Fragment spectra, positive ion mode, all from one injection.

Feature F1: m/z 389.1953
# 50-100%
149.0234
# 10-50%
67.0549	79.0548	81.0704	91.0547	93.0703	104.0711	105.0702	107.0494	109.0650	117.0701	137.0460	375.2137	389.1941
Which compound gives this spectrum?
Ion formula C22H29O6+; adduct and structure open. This scan alone may not settle the call. Estimated probability 0.97. RT 2.4 min.
Peak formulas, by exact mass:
  67.0549: C5H7+
  79.0548: C6H7+
  81.0704: C6H9+
  91.0547: C7H7+
  93.0703: C7H9+
  105.0702: C8H9+
  107.0494: C7H7O+
  109.0650: C7H9O+
  117.0701: C9H9+
  149.0234: C8H5O3+
  389.1941: precursor

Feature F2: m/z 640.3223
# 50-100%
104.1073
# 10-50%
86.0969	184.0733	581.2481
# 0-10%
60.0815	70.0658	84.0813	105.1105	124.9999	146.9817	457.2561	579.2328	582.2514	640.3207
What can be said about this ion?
Ion formula probably C30H52NNaO10P+. Class: Glycerophospholipids. This ion alone may not settle the call. Estimated probability 0.68. RT 2.5 min.
Peak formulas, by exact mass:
  60.0815: C3H10N+
  70.0658: C4H8N+
  84.0813: C5H10N+
  86.0969: C5H12N+
  104.1073: C5H14NO+
  146.9817: C2H5NaO4P+
  581.2481: C27H43NaO10P+
  640.3207: precursor

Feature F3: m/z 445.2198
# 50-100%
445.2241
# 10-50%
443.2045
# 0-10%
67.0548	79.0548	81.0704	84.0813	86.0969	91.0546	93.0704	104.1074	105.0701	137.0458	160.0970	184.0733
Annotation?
Small ions: 105.0701 C8H9+, 104.1074 C5H14NO+, 93.0704 C7H9+, 91.0546 C7H7+, 86.0969 C5H12N+, 84.0813 C5H10N+, 81.0704 C6H9+, 79.0548 C6H7+, 67.0548 C5H7+. Commonly read as 104.1074 (choline), 91.0546 (benzyl or tropylium), 84.0813 (lysine or pipecolate immonium), though other structures fit. RT 2.5 min.

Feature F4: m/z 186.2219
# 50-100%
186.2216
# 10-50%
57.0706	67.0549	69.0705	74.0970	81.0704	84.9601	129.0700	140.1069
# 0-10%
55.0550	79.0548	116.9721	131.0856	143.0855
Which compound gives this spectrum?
Ion formula probably C12H28N+. This scan alone may not settle the call. RT 2.5 min.

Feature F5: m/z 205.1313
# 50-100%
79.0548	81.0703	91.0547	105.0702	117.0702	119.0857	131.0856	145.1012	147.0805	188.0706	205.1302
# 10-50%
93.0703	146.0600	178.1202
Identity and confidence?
Mass differences fit HCN to 178.1202. Small ions: 93.0703 C7H9+, 81.0703 C6H9+, 79.0548 C6H7+. RT 2.5 min.

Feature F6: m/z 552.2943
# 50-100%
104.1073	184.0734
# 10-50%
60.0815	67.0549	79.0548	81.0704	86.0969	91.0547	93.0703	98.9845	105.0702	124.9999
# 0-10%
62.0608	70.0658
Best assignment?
Small ions: 105.0702 C8H9+, 104.1073 C5H14NO+, 93.0703 C7H9+, 91.0547 C7H7+, 86.0969 C5H12N+, 81.0704 C6H9+, 79.0548 C6H7+, 70.0658 C4H8N+, 67.0549 C5H7+, 62.0608 C2H8NO+, 60.0815 C3H10N+. Commonly read as 104.1073 (choline), 91.0547 (benzyl or tropylium), though other structures fit. RT 2.5 min.

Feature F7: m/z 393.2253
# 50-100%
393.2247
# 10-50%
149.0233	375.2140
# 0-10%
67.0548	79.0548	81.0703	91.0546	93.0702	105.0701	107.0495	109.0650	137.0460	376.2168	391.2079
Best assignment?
Ion formula probably C20H34NaO6+. Estimated probability 0.50. RT 2.4 min.
Peak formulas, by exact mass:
  67.0548: C5H7+
  79.0548: C6H7+
  81.0703: C6H9+
  91.0546: C7H7+
  93.0702: C7H9+
  105.0701: C8H9+
  107.0495: C7H7O+
  109.0650: C7H9O+
  149.0233: C8H5O3+
  375.2140: C20H32NaO5+
  393.2247: precursor

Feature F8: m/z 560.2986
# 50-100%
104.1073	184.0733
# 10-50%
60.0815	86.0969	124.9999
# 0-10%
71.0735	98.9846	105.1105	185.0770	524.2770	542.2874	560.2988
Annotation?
Candidate ion formulas, none certain: C27H47NO9P+ (86% of fragment height); C32H43NNaO6+ (88% of fragment height). If right, neutral C27H46NO9P, [M+H]+. Under C27H47NO9P+: assigned ions: 542.2874 C27H45NO8P+, 524.2770 C27H43NO7P+, 184.0733 C5H15NO4P+, 124.9999 C2H6O4P+, 104.1073 C5H14NO+, 98.9846 H4O4P+, 86.0969 C5H12N+, 60.0815 C3H10N+. RT 2.5 min.

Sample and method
Source: Mus musculus
MS platform: Q Exactive
Study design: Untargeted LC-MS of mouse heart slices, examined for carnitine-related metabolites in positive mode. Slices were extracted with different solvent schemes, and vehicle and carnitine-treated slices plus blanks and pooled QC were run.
Material: heart slices
Latitude and longitude as deposited: 35.19 N, 97.44 W
Method: C8 column, positive mode, Q Exactive
Extract: aqueous only, no organic extraction
Title: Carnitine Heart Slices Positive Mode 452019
